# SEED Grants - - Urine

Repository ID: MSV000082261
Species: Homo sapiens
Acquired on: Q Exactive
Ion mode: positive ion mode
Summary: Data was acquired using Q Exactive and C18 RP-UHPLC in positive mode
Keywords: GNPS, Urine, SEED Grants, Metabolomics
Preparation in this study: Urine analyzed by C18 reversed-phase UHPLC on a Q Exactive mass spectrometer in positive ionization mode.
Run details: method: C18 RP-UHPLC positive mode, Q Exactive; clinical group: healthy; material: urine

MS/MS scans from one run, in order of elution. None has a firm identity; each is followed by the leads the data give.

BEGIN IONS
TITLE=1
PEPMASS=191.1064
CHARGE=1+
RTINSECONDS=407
90.9030 3
91.0540 3
107.0491 14 C7H7O+ loss of C5H8O
108.9139 3
117.0698 51 C9H9+ loss of C3H6O2
118.0783 2
119.0853 3
128.0194 2
132.9250 3
132.9691 4
141.0253 3
145.1012 88 C11H13+ loss of CH2O2
146.0598 9
146.1046 2
149.0232 3
150.9357 38
163.0755 29 C10H11O2+ loss of C2H4
167.9496 8
168.9461 100
191.1066 31 precursor
END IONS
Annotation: Composition C12H15O2+; not identified further. Estimated probability 1.00.

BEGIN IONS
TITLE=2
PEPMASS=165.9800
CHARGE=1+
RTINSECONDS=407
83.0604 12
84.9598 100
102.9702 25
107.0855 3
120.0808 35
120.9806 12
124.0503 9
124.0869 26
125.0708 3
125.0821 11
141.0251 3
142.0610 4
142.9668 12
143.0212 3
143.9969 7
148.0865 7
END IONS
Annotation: Likely inorganic or metal-containing ion. Estimated probability 0.80.

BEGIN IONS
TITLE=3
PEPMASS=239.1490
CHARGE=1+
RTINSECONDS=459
56.9818 6
70.0356 7
89.0598 100 C4H9O2+
95.0852 8 C7H11+
116.9985 7
133.0857 27 C6H13O3+
134.0961 17
156.9286 17
163.0742 8
172.9788 9
174.9393 55
192.9487 9
192.9842 12
197.1295 9
205.1221 15
210.9211 10
END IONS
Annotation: [M+H]+ of C10H22O6; a weak lead is pentaethylene glycol, OCCOCCOCCOCCOCCO or something close to it. Estimated probability 0.70.
Possible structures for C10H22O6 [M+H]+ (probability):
- pentaethylene glycol, OCCOCCOCCOCCOCCO (0.34)
- other (0.66)

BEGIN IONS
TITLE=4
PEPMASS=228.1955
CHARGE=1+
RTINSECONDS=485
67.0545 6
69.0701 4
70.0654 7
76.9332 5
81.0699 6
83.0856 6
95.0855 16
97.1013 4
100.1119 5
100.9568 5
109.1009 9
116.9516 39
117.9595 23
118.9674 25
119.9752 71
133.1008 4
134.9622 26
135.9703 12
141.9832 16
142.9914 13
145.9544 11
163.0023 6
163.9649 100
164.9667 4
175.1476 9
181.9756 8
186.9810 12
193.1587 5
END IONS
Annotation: Tentative composition C13H26NO2+. Much of the strong signal is not assigned to this ion.

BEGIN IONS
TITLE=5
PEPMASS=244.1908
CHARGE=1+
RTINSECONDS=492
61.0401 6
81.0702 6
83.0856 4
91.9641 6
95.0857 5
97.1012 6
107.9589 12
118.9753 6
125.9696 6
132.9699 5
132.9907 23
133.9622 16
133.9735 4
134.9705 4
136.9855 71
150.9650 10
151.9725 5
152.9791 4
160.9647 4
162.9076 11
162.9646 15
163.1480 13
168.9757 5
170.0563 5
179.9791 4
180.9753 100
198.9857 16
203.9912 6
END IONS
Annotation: Tentative composition C13H26NO3+. Much of the strong signal is not assigned to this ion.

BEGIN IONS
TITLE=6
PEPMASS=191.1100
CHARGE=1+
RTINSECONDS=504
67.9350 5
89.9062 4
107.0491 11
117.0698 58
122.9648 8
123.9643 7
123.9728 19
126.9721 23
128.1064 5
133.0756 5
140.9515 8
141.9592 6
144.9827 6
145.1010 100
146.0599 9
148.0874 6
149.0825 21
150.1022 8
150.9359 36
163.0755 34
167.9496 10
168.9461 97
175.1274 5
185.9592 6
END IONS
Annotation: Unknown.

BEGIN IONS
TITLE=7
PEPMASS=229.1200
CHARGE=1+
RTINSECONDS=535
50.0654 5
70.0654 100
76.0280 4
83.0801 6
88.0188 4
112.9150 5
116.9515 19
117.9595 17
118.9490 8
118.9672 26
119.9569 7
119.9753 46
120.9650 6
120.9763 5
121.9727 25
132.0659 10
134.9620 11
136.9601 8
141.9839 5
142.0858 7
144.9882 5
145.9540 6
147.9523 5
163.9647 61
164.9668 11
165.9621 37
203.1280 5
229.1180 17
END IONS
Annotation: Fragments with one fitting formula: 132.0659 C5H10NO3+, 70.0654 C4H8N+.

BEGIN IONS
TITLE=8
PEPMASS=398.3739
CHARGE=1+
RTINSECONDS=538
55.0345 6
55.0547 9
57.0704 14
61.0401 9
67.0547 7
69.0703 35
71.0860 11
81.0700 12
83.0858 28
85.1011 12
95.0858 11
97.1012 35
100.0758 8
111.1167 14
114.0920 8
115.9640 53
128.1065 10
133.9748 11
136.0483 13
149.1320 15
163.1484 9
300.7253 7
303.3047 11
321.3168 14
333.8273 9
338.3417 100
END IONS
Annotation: Fragments with one fitting formula: 163.1484 C12H19+, 149.1320 C11H17+, 114.0920 C6H12NO+, 111.1167 C8H15+, 100.0758 C5H10NO+, 97.1012 C7H13+, 95.0858 C7H11+, 85.1011 C6H13+, 83.0858 C6H11+, 81.0700 C6H9+, 71.0860 C5H11+, 69.0703 C5H9+, 67.0547 C5H7+, 57.0704 C4H9+, 55.0547 C4H7+.

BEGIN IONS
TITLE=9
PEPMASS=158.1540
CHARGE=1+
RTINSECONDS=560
56.0500 11 C3H6N+
57.0703 6 C4H9+
58.0656 7 C3H8N+
59.0608 18
61.0009 3
69.0702 6 C5H9+ loss of C4H11NO
70.0654 14 C4H8N+ loss of C5H12O
71.0608 4
72.0441 3 C3H6NO+ loss of C6H14
72.0810 7 C4H10N+ loss of C5H10O
83.0493 6 C5H7O+ loss of C4H13N
86.0965 24 C5H12N+ loss of C4H8O
90.9766 45
98.0600 15
98.0963 5 C6H12N+ loss of C3H8O
99.0552 17
100.0755 4 C5H10NO+ loss of C4H10
102.0550 7
102.0913 33 C5H12NO+ loss of C4H8
112.0758 7
112.1120 61 C7H14N+ loss of C2H6O
113.0712 5
114.0667 5
115.0868 3
117.0661 6
130.1225 5 C7H16NO+ loss of C2H4
135.9816 8
158.1541 100 precursor
END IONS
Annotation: Ion C9H20NO+, likely [M+H]+ of C9H19NO; structure open. Estimated probability 0.89.

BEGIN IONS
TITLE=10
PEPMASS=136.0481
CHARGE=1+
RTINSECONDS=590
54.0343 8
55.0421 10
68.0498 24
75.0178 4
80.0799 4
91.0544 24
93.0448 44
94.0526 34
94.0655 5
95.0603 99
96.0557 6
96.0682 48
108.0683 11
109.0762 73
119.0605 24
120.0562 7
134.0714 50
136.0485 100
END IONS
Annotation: Fragments with one fitting formula: 68.0498 C4H6N+, 54.0343 C3H4N+.

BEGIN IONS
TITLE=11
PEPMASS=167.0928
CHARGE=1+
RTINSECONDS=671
59.0608 4 C2H7N2+
68.0499 3
73.9415 2
79.0295 4
83.0604 16 C4H7N2+ loss of C3H4N2O
84.0807 2
106.0398 3
107.0604 5 C6H7N2+ loss of CH4N2O
109.0761 10 C6H9N2+ loss of CH2N2O
120.0809 10
122.0714 15 C6H8N3+ loss of CH3NO
123.0747 19
124.0506 9 C5H6N3O+ loss of C2H5N
124.0869 99 C6H10N3+ loss of HNCO
125.0346 3
125.0822 100 C5H9N4+ loss of C2H2O
126.1025 4
135.9801 3
142.9521 2
148.0871 5
149.0810 4
150.1031 3
167.0923 8 precursor
END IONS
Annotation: Ion C7H11N4O+, likely [M+H]+ of C7H10N4O; structure open. Estimated probability 0.87.
Possible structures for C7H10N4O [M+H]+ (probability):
- N-(2-amino-6-methylpyrimidin-4-yl)acetamide, CC(=O)Nc1cc(C)nc(N)n1 (0.29)
- CC(=O)Nc1nc(C)nc(C)n1 (in silico) (0.05)
- other (0.66)

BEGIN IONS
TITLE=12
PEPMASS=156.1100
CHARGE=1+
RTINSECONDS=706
56.0500 62 C3H6N+
58.0656 100 C3H8N+ loss of C4H6N2O
59.0608 70 C2H7N2+ loss of C5H7NO
70.0653 16 C4H8N+ loss of C3H6N2O
71.0607 10 C3H7N2+ loss of C4H7NO
72.0811 21 C4H10N+ loss of C3H4N2O
73.0762 10 C3H9N2+ loss of C4H5NO
83.0494 11 C5H7O+ loss of C2H7N3
85.0761 20 C4H9N2+ loss of C3H5NO
95.0603 8 C5H7N2+ loss of C2H7NO
96.0807 20 C6H10N+ loss of CH4N2O
97.0760 53 C5H9N2+ loss of C2H5NO
98.0601 37 C5H8NO+ loss of C2H6N2
101.0713 12 C4H9N2O+ loss of C3H5N
109.0760 46 C6H9N2+ loss of CH5NO
110.0714 17 C5H8N3+ loss of C2H6O
110.0794 9
111.0914 13 C6H11N2+ loss of CH3NO
112.0871 13 C5H10N3+ loss of C2H4O
113.0710 24 C5H9N2O+ loss of C2H5N
113.0822 9
113.1072 36 C6H13N2+ loss of HNCO
114.0663 43 C4H8N3O+ loss of C3H6
114.0915 13 C6H12NO+ loss of CH2N2
115.0867 20 C5H11N2O+ loss of C2H3N
138.0657 15
139.0862 10 C7H11N2O+ loss of NH3
156.1123 29 precursor
END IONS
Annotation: Ion C7H14N3O+, likely [M+H]+ of C7H13N3O; structure open. Estimated probability 0.70.

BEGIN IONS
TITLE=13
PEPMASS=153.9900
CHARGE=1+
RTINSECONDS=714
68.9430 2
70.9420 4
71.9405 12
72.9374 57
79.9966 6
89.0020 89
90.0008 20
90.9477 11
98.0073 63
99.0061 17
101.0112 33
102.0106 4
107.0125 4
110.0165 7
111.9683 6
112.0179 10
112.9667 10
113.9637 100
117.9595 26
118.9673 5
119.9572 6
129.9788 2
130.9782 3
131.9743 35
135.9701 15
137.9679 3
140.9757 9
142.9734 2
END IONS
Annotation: Likely inorganic or metal-containing ion. Estimated probability 0.80.

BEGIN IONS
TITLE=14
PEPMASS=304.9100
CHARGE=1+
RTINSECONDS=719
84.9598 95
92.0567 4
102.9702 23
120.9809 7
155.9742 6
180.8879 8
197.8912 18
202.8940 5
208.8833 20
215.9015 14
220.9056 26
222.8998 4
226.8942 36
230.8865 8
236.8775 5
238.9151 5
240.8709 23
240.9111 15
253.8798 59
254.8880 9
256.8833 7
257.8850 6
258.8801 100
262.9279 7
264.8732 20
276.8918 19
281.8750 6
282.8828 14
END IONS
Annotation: Likely inorganic or metal-containing ion. Estimated probability 0.80.

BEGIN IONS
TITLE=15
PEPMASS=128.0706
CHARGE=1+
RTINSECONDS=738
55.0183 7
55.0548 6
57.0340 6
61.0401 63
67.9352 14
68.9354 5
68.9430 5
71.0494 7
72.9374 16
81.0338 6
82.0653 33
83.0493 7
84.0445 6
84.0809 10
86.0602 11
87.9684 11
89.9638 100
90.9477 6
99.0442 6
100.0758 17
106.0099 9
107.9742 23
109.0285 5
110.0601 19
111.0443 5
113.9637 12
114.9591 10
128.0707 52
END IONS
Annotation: Composition C6H10NO2+; not identified further. This scan alone may not settle the call. Much of the strong signal is not assigned to this ion.

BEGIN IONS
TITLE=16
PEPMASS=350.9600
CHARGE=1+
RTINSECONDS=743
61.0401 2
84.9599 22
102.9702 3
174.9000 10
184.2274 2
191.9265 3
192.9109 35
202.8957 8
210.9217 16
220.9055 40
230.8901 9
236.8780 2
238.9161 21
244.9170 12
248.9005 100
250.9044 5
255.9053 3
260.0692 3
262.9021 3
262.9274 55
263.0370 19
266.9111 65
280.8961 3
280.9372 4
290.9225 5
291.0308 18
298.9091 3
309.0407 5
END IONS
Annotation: Likely inorganic or metal-containing ion. Estimated probability 0.80.
